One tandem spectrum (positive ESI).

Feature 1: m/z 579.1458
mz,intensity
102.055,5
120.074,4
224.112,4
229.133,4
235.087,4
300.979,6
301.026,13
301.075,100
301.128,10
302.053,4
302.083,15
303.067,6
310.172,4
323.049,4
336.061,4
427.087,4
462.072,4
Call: Small ions: 102.055 C4H8NO2+. Ranked ion formulas (unconfirmed): C25H27N2O14+, score 0.12. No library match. Observed at 149 s.

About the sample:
Source given for the study: animalia
Mass spectrometer: maXis
Preparation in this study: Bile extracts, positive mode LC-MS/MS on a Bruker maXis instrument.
Method: positive mode LC-MS/MS, maXis
Material: bile
Title: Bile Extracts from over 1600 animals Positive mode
